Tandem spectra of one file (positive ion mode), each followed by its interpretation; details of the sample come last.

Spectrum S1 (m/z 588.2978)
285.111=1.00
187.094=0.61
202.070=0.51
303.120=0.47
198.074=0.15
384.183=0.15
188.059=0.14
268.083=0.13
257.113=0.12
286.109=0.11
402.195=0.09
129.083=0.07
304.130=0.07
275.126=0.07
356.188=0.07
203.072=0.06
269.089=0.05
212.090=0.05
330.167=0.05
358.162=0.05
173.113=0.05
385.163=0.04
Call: Ion formula probably C24H42N7O10+. A better scan would help confirm this. Estimated probability 0.67. It comes off at 119 s.
Fragment ions: m/z 188.059 C10H8N2O2+• | m/z 257.113 C11H17N2O5+ | m/z 275.126 C12H15N6O2+ | m/z 285.111 C17H17O4+ | m/z 330.167 C14H24N3O6+ | m/z 356.188 C10H26N7O7+ | m/z 358.162 C15H24N3O7+ | m/z 402.195 C11H28N7O9+ (loss of C13H14O)

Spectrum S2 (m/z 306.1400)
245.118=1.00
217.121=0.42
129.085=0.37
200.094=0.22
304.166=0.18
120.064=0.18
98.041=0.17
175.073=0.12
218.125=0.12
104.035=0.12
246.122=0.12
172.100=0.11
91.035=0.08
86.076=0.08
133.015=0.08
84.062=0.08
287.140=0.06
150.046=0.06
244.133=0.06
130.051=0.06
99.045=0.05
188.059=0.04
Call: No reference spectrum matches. Formula: undetermined. Fragments with one fitting formula: 104.035 C3H6NO3+. It comes off at 119 s.

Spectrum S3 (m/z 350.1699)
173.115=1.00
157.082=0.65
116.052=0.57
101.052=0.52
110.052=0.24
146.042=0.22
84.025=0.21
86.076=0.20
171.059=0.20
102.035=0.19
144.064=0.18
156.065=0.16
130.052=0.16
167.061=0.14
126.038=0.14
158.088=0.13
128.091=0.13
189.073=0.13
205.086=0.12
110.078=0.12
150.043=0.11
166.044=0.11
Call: Ion formula probably C17H24N3O5+. A better scan would help confirm this. It comes off at 121 s.

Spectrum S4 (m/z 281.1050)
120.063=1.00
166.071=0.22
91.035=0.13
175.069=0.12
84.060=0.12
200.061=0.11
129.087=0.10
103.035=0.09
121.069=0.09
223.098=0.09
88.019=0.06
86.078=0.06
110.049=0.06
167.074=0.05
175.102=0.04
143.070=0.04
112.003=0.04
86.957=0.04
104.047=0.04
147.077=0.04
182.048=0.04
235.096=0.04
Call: Reads as magnesium adduct ion (MgC11H19N3O2S+). Estimated probability 0.56. It comes off at 122 s.

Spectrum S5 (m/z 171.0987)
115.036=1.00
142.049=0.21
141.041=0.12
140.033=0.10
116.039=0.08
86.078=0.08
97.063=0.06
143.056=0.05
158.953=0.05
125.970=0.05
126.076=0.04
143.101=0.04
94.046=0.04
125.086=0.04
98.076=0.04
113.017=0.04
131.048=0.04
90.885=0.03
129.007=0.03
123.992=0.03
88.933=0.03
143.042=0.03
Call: Ion formula probably C7H16NaO3+. Estimated probability 0.75. It comes off at 123 s.
Ranked candidates for C7H16O3 [M+Na]+: 29% 3-[(2-methylpropan-2-yl)oxy]propane-1,2-diol, CC(C)(C)OCC(O)CO | 6% 2-[(2-methylpropan-2-yl)oxy]propane-1,3-diol, CC(C)(C)OC(CO)CO | 65% not listed
Fragment ions: m/z 97.063 C4H10NaO+ (loss of C3H6O2) | m/z 115.036 C3H8NaO3+ (loss of C4H8)

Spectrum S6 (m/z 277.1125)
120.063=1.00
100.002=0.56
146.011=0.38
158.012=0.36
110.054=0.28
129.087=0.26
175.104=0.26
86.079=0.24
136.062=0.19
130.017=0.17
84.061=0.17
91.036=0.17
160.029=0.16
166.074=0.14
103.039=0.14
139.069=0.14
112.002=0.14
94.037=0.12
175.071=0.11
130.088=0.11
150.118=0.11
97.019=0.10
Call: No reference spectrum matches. Formula: undetermined. Fragments with one fitting formula: 112.002 C4H2NO3+, 100.002 C3H2NO3+. It comes off at 124 s.

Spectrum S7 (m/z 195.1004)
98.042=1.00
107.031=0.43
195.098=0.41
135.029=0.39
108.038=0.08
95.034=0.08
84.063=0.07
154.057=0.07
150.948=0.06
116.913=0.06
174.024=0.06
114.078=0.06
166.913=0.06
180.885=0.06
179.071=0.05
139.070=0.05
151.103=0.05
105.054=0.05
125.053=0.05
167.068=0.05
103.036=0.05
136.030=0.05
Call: Ion formula probably C11H15O3+. A better scan would help confirm this. Much of the strong signal is not assigned to this ion. It comes off at 128 s.

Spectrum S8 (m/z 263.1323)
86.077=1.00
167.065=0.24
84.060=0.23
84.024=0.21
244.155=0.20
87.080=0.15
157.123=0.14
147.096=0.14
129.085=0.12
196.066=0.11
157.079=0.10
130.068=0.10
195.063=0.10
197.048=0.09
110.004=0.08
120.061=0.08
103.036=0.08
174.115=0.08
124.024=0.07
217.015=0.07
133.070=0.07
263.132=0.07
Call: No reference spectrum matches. Formula: undetermined. Fragments with one fitting formula: 157.123 C9H17O2+. It comes off at 128 s.

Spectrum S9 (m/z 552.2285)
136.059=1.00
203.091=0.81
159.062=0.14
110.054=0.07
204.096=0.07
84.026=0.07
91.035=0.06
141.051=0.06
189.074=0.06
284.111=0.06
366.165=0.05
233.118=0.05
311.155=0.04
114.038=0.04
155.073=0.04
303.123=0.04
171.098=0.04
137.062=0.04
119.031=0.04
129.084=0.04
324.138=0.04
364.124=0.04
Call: Ion formula probably C24H34N5O10+. A better scan would help confirm this. Estimated probability 0.68. It comes off at 131 s.
Fragment ions: m/z 141.051 C2H9N2O5+ | m/z 203.091 C9H15O5+ | m/z 233.118 C14H17O3+ | m/z 366.165 C17H24N3O6+ (loss of C7H10N2O4)

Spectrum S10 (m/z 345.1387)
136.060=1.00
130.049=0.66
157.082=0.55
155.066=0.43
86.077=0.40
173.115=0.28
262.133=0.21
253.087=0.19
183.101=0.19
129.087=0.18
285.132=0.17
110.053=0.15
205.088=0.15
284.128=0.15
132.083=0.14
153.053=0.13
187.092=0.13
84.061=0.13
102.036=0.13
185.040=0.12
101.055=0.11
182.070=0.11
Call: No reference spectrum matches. Formula: undetermined. Fragments with one fitting formula: 130.049 C5H8NO3+. It comes off at 132 s.

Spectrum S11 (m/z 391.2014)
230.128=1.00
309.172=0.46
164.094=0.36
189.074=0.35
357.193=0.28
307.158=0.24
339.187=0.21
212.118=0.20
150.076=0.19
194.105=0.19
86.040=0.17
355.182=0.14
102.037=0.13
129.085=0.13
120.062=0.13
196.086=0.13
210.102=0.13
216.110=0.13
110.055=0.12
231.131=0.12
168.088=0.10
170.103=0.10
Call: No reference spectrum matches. Formula candidates: C16H31N4O5S+ 0.08. Mass differences fit 2 H2O to 355.182. Fragments with one fitting formula: 170.103 C6H12N5O+. It comes off at 134 s.

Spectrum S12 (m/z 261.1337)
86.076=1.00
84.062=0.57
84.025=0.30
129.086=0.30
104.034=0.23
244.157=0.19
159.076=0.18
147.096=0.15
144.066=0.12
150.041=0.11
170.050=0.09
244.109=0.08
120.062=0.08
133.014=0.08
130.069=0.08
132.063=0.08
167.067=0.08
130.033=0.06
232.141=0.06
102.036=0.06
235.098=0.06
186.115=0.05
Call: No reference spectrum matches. Formula: undetermined. It comes off at 135 s.

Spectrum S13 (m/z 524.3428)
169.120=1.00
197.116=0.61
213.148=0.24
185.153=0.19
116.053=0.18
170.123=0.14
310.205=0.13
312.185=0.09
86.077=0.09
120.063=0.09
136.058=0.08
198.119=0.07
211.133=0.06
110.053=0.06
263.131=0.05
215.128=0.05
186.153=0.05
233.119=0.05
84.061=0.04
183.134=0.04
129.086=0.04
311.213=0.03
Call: Tentatively CC(C)CC(NC(=O)C(N)C(C)C)C(=O)N1CCCC1C(=O)NC(C(=O)N1CCCC1C(=O)O)C(C)C or a related isomer (C26H45N5O6, [M+H]+). A better scan would help confirm this. Estimated probability 0.51. It comes off at 163 s.
Ranked candidates for C26H45N5O6 [M+H]+: 36% CC(C)CC(NC(=O)C(N)C(C)C)C(=O)N1CCCC1C(=O)NC(C(=O)N1CCCC1C(=O)O)C(C)C | 4% CCC(C)C(NC(=O)C(N)C(C)C)C(=O)N1CCCC1C(=O)NC(C(=O)N1CCCC1C(=O)O)C(C)C (in silico) | 60% not listed
Fragment ions: m/z 185.153 C11H21O2+ | m/z 197.116 C11H17O3+ | m/z 211.133 C12H19O3+ | m/z 213.148 C12H21O3+

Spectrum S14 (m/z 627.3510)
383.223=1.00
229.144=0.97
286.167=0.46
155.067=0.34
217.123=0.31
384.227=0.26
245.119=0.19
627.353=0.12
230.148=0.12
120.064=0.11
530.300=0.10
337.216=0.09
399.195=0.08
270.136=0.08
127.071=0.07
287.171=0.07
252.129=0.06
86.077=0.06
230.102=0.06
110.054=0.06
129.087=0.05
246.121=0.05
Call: Tentatively Isoleucine, L-prolyl-phenylalanyl-prolylglycyl-prolyl-, CCC(C)C(NC(=O)C1CCCN1C(=O)CNC(=O)C1CCCN1C(=O)C(Cc1ccccc1)NC(=O)C1CCCN1)C(=O)O or a related isomer (C32H46N6O7, [M+H]+). A better scan would help confirm this. Estimated probability 0.58. It comes off at 169 s.
Ranked candidates for C32H46N6O7 [M+H]+: 58% Isoleucine, L-prolyl-phenylalanyl-prolylglycyl-prolyl-, CCC(C)C(NC(=O)C1CCCN1C(=O)CNC(=O)C1CCCN1C(=O)C(Cc1ccccc1)NC(=O)C1CCCN1)C(=O)O | 3% CC(C)CC(NC(=O)C1CCCN1C(=O)CNC(=O)C1CCCN1C(=O)C(Cc1ccccc1)NC(=O)C1CCCN1)C(=O)O (in silico) | 39% not listed
Fragment ions: m/z 217.123 C14H17O2+ | m/z 230.102 C10H16NO5+ | m/z 245.119 C18H15N+• | m/z 252.129 C7H18N5O5+ | m/z 337.216 C23H29O2+ | m/z 627.353 C32H47N6O7+ (precursor)

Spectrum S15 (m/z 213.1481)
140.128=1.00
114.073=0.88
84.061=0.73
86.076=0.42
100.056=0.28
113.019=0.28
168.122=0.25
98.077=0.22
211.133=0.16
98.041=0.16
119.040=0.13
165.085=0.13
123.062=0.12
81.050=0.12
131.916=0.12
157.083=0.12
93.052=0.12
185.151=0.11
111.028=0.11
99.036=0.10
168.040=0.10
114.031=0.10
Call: Ion formula probably C12H21O3+. Much of the strong signal is not assigned to this ion. It comes off at 177 s.

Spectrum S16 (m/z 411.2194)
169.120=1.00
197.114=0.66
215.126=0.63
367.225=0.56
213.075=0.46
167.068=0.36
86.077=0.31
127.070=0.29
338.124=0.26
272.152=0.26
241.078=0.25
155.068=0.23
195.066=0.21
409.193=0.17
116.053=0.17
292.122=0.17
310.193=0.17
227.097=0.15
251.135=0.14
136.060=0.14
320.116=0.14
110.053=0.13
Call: Ion formula probably C23H28FN4O2+. It comes off at 179 s.

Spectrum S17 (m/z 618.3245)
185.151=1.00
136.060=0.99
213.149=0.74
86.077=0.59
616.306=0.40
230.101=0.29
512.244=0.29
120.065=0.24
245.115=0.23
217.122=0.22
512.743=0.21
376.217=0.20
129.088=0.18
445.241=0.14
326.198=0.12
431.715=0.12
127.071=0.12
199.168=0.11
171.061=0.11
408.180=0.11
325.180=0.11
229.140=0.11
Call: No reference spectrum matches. Formula: undetermined. Fragments with one fitting formula: 120.065 C4H10NO3+. It comes off at 184 s.

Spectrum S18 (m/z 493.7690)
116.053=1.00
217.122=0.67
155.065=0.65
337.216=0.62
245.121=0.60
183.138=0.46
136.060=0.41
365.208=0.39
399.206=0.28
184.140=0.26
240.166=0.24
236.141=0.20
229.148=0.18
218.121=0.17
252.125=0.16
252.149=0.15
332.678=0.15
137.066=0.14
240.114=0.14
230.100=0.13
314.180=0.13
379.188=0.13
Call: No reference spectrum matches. Formula: undetermined. It comes off at 189 s.

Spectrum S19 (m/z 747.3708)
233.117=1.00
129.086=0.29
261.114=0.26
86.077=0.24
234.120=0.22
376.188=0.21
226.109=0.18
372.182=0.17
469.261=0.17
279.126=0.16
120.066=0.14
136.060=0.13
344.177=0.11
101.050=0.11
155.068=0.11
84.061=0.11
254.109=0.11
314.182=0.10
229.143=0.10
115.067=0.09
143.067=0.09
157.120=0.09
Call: Likely formula C39H50N6O9 ([M+H]+, ion C39H51N6O9+). A better scan would help confirm this. Estimated probability 0.86. It comes off at 208 s.
Fragment ions: m/z 120.066 C4H10NO3+ | m/z 136.060 C4H10NO4+ | m/z 226.109 C12H12N5+ | m/z 229.143 C12H21O4+ | m/z 233.117 C14H17O3+ | m/z 254.109 C6H16N5O6+ | m/z 279.126 C18H17NO2+• | m/z 376.188 C19H26N3O5+

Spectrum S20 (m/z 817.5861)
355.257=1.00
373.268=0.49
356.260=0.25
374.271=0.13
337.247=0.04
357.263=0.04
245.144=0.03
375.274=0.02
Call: Ion formula probably C48H81O10+. A better scan would help confirm this. Much of the strong signal is not assigned to this ion. It comes off at 277 s.

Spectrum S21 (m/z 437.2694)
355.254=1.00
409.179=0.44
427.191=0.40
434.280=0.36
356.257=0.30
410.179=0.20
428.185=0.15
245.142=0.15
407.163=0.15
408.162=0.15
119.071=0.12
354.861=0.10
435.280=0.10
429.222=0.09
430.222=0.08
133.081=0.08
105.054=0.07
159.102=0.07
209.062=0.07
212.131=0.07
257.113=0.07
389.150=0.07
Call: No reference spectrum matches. Formula: undetermined. Fragments with one fitting formula: 159.102 C8H15O3+, 119.071 C5H11O3+. It comes off at 280 s.

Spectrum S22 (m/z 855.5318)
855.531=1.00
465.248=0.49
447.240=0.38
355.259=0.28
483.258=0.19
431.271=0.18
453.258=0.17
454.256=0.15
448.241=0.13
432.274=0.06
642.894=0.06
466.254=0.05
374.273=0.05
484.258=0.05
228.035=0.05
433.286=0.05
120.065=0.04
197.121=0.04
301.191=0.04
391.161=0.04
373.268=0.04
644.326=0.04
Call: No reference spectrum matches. Formula: undetermined. Fragments with one fitting formula: 120.065 C4H10NO3+. It comes off at 283 s.

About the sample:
Mass spectrometer: maXis
Preparation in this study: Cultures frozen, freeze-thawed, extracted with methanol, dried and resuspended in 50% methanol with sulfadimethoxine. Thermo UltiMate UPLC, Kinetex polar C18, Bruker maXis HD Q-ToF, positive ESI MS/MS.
Run details: extract: methanol; method: polar C18 reverse phase, positive ESI, maXis Q-ToF; strain: Propionibacterium acnes HL005PA4; medium: reinforced clostridial medium with bile salts; run type: medium control; time: 72 h anaerobic incubation
Dataset: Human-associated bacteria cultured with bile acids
